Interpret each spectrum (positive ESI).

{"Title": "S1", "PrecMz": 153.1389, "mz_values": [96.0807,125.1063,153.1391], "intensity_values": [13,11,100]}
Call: Composition C9H17N2+; not identified further. Retention time: 9.7 min.
Assigned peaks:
- 153.1391 C9H17N2+ precursor
- 96.0807 C6H10N+

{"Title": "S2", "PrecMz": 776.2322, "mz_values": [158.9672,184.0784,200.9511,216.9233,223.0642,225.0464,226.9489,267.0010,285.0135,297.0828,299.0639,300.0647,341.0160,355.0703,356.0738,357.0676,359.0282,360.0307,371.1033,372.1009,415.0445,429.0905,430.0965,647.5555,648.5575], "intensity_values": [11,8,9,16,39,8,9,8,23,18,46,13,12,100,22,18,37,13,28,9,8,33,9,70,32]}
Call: Reads as siloxane background ion. Retention time: 10.5 min.

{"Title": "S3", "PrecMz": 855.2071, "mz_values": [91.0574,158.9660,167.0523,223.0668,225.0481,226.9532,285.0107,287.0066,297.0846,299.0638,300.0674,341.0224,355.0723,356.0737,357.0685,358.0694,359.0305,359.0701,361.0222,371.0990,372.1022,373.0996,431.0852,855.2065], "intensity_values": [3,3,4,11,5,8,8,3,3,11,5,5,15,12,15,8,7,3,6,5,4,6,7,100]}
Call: Reads as siloxane background ion. A better scan would help confirm this. Retention time: 10.9 min.

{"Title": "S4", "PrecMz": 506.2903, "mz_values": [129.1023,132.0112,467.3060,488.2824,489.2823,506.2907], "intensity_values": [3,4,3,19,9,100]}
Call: Tentatively Pyrrospirone A, CC1=CC2C(O)CC34CC(O)(Cc5ccc(cc5)OC5C(C2C3=O)C1C1(C)CC(C)CC(C)C51)N=C4O (C31H39NO5, [M+H]+). Retention time: 5.4 min.

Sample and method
Acquired on: maXis
Method: polar C18, ESI positive, DDA, maXis HD
Run type: blank
Project: Fishgut Samples from Kona June 2019
